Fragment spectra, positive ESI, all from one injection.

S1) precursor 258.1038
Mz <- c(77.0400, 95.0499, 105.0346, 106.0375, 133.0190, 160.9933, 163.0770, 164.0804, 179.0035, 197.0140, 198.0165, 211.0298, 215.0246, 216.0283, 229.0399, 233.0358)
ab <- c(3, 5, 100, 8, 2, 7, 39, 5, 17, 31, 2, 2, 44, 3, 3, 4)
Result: Likely calcium adduct ion: CaC10H20NO4+. RT 4.5 min.

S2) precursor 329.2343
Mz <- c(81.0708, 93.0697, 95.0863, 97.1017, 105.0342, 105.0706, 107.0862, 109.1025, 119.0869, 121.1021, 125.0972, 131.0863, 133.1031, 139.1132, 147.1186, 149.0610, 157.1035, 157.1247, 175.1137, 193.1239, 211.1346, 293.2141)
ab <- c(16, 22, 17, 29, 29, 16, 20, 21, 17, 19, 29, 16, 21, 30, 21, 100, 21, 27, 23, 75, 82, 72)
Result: Tentatively the lipid FA 18:2;O3 (C18H32O5, [M+H]+). RT 5.0 min.
Assigned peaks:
293.2141 C18H29O3+ (loss of 2 H2O)
211.1346 C12H19O3+
175.1137 C12H15O+
157.1247 C9H17O2+
157.1035 C12H13+
149.0610 C9H9O2+
147.1186 C11H15+
139.1132 C9H15O+
133.1031 C10H13+
131.0863 C10H11+
125.0972 C8H13O+
121.1021 C9H13+
119.0869 C9H11+
109.1025 C8H13+
107.0862 C8H11+
105.0706 C8H9+
105.0342 C7H5O+
97.1017 C7H13+
95.0863 C7H11+
93.0697 C7H9+
81.0708 C6H9+

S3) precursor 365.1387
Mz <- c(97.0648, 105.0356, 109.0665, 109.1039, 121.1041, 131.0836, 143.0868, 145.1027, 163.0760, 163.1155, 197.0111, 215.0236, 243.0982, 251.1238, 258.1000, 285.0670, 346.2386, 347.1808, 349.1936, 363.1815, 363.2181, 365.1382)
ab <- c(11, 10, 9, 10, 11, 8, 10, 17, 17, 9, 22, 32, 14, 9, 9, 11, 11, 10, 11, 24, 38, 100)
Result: Composition C20H22NaO5+; not identified further. Another ion of the same compound would help confirm this. RT 4.4 min.

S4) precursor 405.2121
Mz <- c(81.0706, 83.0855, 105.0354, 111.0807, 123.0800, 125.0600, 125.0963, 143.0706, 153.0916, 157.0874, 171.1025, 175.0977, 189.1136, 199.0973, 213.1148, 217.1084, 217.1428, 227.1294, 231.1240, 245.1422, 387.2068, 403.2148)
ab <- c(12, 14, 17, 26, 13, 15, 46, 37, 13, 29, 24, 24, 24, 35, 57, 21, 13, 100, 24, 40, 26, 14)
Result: Ion formula probably C19H33O9+. RT 4.4 min.
Assigned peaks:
387.2068 C19H31O8+ (loss of H2O)
245.1422 C12H21O5+
231.1240 C11H19O5+
227.1294 C12H19O4+
217.1428 C11H21O4+
217.1084 C10H17O5+
213.1148 C11H17O4+
199.0973 C10H15O4+
189.1136 C9H17O4+
175.0977 C8H15O4+
171.1025 C9H15O3+
157.0874 C8H13O3+
153.0916 C9H13O2+
143.0706 C7H11O3+
125.0963 C8H13O+
125.0600 C7H9O2+
123.0800 C8H11O+
111.0807 C7H11O+
105.0354 C7H5O+
83.0855 C6H11+
81.0706 C6H9+

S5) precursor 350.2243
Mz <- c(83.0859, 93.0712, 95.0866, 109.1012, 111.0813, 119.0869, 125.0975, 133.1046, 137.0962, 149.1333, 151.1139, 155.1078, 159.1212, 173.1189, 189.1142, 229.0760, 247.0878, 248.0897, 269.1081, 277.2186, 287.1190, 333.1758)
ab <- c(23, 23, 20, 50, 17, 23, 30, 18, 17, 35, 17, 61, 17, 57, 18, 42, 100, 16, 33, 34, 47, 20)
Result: Formula candidates: C22H28N3O+ (score 0.57, explains 63%). Top candidate: [M+H]+ of C22H27N3O. Assuming C22H28N3O+: assigned ions: 151.1139 C10H15O+, 149.1333 C11H17+, 137.0962 C9H13O+, 125.0975 C8H13O+, 119.0869 C9H11+, 111.0813 C7H11O+, 109.1012 C8H13+, 95.0866 C7H11+, 93.0712 C7H9+, 83.0859 C6H11+. RT 4.7 min.

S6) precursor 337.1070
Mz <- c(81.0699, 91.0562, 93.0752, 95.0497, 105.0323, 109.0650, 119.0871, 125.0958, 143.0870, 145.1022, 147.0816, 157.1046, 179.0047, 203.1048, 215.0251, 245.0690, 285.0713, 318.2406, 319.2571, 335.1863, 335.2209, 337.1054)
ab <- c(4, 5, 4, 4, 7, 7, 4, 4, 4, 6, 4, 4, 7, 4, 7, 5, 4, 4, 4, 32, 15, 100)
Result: Ion formula probably C18H18NaO5+. This scan alone may not settle the call. RT 4.9 min.

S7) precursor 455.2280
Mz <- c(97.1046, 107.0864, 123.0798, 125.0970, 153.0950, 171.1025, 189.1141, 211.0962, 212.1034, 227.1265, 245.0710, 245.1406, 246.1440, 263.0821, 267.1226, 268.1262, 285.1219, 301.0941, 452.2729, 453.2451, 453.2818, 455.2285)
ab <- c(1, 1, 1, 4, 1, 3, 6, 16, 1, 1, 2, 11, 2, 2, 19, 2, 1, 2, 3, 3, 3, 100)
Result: Ion formula probably C21H36NaO9+. RT 4.8 min.
Assigned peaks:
455.2285 C21H36NaO9+ precursor
285.1219 C10H21O9+
245.1406 C12H21O5+
189.1141 C9H17O4+
171.1025 C9H15O3+
125.0970 C8H13O+
107.0864 C8H11+

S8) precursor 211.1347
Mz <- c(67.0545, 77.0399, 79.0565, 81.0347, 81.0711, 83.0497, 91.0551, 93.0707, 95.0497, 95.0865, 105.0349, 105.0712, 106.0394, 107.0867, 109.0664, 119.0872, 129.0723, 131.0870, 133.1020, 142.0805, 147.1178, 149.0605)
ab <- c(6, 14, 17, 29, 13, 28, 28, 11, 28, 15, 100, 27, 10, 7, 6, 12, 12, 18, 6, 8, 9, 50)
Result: C12H19O3+; most likely C12H18O3 as [M+H]+. No structure assigned. RT 5.0 min.
Assigned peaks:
149.0605 C9H9O2+ (loss of C3H10O)
147.1178 C11H15+ (loss of CH2O2 + H2O)
133.1020 C10H13+ (loss of C2H6O3)
131.0870 C10H11+ (loss of C2H8O3)
129.0723 C10H9+ (loss of C2H10O3)
119.0872 C9H11+ (loss of C3H8O3)
109.0664 C7H9O+
107.0867 C8H11+
105.0712 C8H9+
105.0349 C7H5O+
95.0865 C7H11+
95.0497 C6H7O+
93.0707 C7H9+
91.0551 C7H7+
83.0497 C5H7O+
81.0711 C6H9+
81.0347 C5H5O+
77.0399 C6H5+
67.0545 C5H7+

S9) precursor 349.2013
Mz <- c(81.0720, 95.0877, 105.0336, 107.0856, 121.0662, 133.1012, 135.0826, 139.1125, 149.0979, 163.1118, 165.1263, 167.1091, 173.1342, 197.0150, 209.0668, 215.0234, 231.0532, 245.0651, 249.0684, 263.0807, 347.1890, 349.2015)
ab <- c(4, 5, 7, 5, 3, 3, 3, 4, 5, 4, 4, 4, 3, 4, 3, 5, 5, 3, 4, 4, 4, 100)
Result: Ion formula probably C20H29O5+. RT 4.6 min.
Assigned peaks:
349.2015 C20H29O5+ precursor
173.1342 C13H17+
167.1091 C10H15O2+
165.1263 C11H17O+
163.1118 C11H15O+
149.0979 C10H13O+
139.1125 C9H15O+
135.0826 C9H11O+
133.1012 C10H13+
121.0662 C8H9O+
107.0856 C8H11+
105.0336 C7H5O+
95.0877 C7H11+
81.0720 C6H9+

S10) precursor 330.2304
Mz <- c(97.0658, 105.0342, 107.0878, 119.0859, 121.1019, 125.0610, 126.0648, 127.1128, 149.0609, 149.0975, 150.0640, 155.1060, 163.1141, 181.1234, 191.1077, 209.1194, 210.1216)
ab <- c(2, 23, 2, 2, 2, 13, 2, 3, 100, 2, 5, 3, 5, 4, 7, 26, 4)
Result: C17H32NO5+; most likely C17H28O5 as [M+NH4]+. No structure assigned. This scan alone may not settle the call. RT 4.4 min.
Assigned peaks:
181.1234 C11H17O2+
163.1141 C11H15O+
149.0609 C9H9O2+
125.0610 C7H9O2+
105.0342 C7H5O+

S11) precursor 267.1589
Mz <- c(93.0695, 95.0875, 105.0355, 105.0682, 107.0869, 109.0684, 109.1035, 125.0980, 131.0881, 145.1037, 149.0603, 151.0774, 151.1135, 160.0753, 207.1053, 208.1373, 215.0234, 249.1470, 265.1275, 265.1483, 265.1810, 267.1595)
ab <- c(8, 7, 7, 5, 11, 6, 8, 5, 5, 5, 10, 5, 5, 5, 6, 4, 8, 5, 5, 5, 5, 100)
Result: Ion formula probably C15H23O4+. RT 4.7 min.
Assigned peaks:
267.1595 C15H23O4+ precursor
249.1470 C15H21O3+ (loss of H2O)
151.1135 C10H15O+
151.0774 C9H11O2+
149.0603 C9H9O2+
145.1037 C11H13+
125.0980 C8H13O+
109.1035 C8H13+
107.0869 C8H11+
105.0355 C7H5O+
95.0875 C7H11+
93.0695 C7H9+
Structure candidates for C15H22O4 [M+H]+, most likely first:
CC1=COC2OC3(C)CCC4C(C)CCC1C24OO3 0.39
CC1=CCC2C(C)COC3OC4(C)CCC1C32OO4 0.08
Sporol, CC12CCC3(CO1)C1(C2)OC2CC(CO)(O1)C3(C)C2 0.04
none of these 0.49

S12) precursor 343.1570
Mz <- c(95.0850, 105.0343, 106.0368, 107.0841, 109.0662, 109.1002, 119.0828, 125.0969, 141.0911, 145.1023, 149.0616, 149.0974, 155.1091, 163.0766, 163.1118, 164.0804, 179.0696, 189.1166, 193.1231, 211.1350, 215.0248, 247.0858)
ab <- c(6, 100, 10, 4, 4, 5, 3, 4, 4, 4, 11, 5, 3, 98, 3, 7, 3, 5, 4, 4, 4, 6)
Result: [M+H]+ of C20H22O5; best candidate, uncertain: Di(propylene glycol) dibenzoate, CC(COCC(C)OC(=O)c1ccccc1)OC(=O)c1ccccc1. RT 5.1 min.
Assigned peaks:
211.1350 C12H19O3+
193.1231 C12H17O2+
163.0766 C10H11O2+
149.0974 C10H13O+
149.0616 C9H9O2+
125.0969 C8H13O+
109.1002 C8H13+
107.0841 C8H11+
105.0343 C7H5O+
95.0850 C7H11+
Structure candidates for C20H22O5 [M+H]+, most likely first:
Di(propylene glycol) dibenzoate, CC(COCC(C)OC(=O)c1ccccc1)OC(=O)c1ccccc1 0.57
2-(2-benzoyloxypropoxy)propyl benzoate, CC(COC(=O)c1ccccc1)OCC(C)OC(=O)c1ccccc1 0.11
3-(3-benzoyloxypropoxy)propyl benzoate, O=C(OCCCOCCCOC(=O)c1ccccc1)c1ccccc1 0.10
2-(1-benzoyloxypropan-2-yloxy)propyl benzoate, CC(COC(=O)c1ccccc1)OC(C)COC(=O)c1ccccc1 0.09
none of these 0.13

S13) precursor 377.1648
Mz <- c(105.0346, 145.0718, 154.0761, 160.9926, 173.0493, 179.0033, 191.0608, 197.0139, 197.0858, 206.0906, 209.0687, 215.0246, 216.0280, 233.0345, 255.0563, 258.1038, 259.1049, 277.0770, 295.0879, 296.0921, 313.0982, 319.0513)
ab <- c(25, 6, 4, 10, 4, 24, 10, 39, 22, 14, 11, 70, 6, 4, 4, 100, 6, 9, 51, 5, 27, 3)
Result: Formula candidates: C18H25N4O3S+ (score 0.12, explains 95%). RT 4.6 min.

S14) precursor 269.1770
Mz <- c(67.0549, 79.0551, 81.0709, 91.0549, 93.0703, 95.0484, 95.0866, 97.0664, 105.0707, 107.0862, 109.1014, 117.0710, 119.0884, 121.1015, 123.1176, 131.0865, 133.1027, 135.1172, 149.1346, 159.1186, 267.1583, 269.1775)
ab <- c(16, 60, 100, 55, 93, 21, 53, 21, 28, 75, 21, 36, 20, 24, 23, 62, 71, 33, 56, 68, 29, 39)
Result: Ion formula probably C15H25O4+. This scan alone may not settle the call. RT 4.5 min.
Assigned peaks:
269.1775 C15H25O4+ precursor
159.1186 C12H15+
149.1346 C11H17+
135.1172 C10H15+
133.1027 C10H13+
131.0865 C10H11+
123.1176 C9H15+
121.1015 C9H13+
117.0710 C9H9+
109.1014 C8H13+
107.0862 C8H11+
105.0707 C8H9+
97.0664 C6H9O+
95.0866 C7H11+
95.0484 C6H7O+
93.0703 C7H9+
91.0549 C7H7+
81.0709 C6H9+
79.0551 C6H7+
67.0549 C5H7+

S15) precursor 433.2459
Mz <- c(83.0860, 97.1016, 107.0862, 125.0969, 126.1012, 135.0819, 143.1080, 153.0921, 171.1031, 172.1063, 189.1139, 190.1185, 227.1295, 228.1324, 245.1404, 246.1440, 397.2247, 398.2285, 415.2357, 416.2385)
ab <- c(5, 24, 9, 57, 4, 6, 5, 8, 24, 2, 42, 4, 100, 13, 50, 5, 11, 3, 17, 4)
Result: Likely magnesium adduct ion: MgC18H39N3O5S+. RT 4.9 min.

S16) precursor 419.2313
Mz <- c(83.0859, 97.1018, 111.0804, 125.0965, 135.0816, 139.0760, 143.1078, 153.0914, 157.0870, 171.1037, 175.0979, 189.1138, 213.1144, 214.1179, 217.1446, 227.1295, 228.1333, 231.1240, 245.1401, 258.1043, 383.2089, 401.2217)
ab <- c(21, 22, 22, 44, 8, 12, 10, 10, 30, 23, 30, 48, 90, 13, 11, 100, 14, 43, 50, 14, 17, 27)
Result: Ion formula probably C20H35O9+. Another ion of the same compound would help confirm this. RT 4.7 min.
Assigned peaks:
401.2217 C20H33O8+ (loss of H2O)
383.2089 C20H31O7+ (loss of 2 H2O)
245.1401 C12H21O5+
231.1240 C11H19O5+
227.1295 C12H19O4+
217.1446 C11H21O4+
213.1144 C11H17O4+
189.1138 C9H17O4+
175.0979 C8H15O4+
171.1037 C9H15O3+
157.0870 C8H13O3+
153.0914 C9H13O2+
143.1078 C8H15O2+
139.0760 C8H11O2+
135.0816 C9H11O+
125.0965 C8H13O+
111.0804 C7H11O+
97.1018 C7H13+
83.0859 C6H11+

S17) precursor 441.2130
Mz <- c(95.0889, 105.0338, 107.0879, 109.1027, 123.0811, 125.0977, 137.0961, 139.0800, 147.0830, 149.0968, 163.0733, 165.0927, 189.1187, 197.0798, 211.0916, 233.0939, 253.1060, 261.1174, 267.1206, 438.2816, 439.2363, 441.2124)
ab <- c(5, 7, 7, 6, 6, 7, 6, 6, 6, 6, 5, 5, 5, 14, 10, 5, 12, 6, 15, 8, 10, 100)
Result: Ion formula probably C20H34NaO9+. RT 4.6 min.
Assigned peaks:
441.2124 C20H34NaO9+ precursor
267.1206 C12H20NaO5+
165.0927 C10H13O2+
163.0733 C8H12NaO2+
149.0968 C10H13O+
125.0977 C8H13O+
123.0811 C8H11O+
109.1027 C8H13+
107.0879 C8H11+
105.0338 C7H5O+

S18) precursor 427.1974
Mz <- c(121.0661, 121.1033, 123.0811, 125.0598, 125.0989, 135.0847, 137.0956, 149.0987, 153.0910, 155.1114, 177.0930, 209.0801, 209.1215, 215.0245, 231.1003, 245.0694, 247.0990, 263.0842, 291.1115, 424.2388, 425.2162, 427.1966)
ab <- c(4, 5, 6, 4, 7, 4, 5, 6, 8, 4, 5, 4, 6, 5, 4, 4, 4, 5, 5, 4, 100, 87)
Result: Composition C19H32NaO9+; not identified further. Another ion of the same compound would help confirm this. RT 4.4 min.

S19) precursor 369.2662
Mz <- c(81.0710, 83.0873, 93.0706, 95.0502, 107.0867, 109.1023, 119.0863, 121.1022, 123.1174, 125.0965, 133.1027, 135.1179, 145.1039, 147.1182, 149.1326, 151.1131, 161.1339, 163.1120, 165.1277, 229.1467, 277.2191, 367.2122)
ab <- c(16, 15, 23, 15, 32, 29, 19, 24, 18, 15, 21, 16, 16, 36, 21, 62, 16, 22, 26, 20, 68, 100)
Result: C21H37O5+; most likely C21H36O5 as [M+H]+. No structure assigned. RT 4.5 min.
Assigned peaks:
277.2191 C18H29O2+ (loss of C3H8O3)
229.1467 C12H21O4+
165.1277 C11H17O+
163.1120 C11H15O+
161.1339 C12H17+
151.1131 C10H15O+
149.1326 C11H17+
147.1182 C11H15+
135.1179 C10H15+
133.1027 C10H13+
125.0965 C8H13O+
123.1174 C9H15+
121.1022 C9H13+
119.0863 C9H11+
109.1023 C8H13+
107.0867 C8H11+
95.0502 C6H7O+
93.0706 C7H9+
83.0873 C6H11+
81.0710 C6H9+

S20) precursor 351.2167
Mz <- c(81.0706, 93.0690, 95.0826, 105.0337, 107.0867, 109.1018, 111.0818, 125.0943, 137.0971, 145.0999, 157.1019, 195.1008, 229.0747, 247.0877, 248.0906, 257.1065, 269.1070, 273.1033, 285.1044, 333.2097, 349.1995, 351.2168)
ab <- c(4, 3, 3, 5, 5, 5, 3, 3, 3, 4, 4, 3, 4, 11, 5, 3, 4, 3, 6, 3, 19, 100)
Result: Composition C20H31O5+; not identified further. RT 4.9 min.

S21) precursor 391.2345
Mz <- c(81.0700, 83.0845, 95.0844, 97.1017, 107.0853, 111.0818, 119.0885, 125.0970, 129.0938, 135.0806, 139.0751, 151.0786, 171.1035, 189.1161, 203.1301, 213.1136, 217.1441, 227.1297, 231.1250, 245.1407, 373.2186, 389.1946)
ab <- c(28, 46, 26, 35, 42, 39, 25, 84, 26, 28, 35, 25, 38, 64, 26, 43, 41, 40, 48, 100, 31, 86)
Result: Ion formula probably C19H35O8+. RT 4.5 min.
Assigned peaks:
245.1407 C12H21O5+
231.1250 C11H19O5+
227.1297 C12H19O4+
217.1441 C11H21O4+
213.1136 C11H17O4+
203.1301 C10H19O4+
171.1035 C9H15O3+
139.0751 C8H11O2+
135.0806 C9H11O+
125.0970 C8H13O+
111.0818 C7H11O+
107.0853 C8H11+
97.1017 C7H13+
95.0844 C7H11+
83.0845 C6H11+
81.0700 C6H9+

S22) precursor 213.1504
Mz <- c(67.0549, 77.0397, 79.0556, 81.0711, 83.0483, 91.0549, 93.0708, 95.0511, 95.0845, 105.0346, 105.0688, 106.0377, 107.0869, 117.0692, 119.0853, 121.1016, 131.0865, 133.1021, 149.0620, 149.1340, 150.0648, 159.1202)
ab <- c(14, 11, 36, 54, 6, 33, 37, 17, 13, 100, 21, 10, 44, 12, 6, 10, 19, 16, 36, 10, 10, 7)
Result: Composition C12H21O3+; not identified further. This scan alone may not settle the call. RT 4.7 min.
Assigned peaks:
149.1340 C11H17+ (loss of CH2O2 + H2O)
133.1021 C10H13+ (loss of C2H8O3)
131.0865 C10H11+ (loss of C2H10O3)
121.1016 C9H13+ (loss of C3H8O3)
119.0853 C9H11+ (loss of C3H10O3)
117.0692 C9H9+ (loss of C3H12O3)
107.0869 C8H11+
105.0688 C8H9+
105.0346 C7H5O+
95.0845 C7H11+
95.0511 C6H7O+
93.0708 C7H9+
91.0549 C7H7+
83.0483 C5H7O+
81.0711 C6H9+
79.0556 C6H7+
77.0397 C6H5+
67.0549 C5H7+

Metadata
Species: Homo sapiens
Acquired on: maXis
Preparation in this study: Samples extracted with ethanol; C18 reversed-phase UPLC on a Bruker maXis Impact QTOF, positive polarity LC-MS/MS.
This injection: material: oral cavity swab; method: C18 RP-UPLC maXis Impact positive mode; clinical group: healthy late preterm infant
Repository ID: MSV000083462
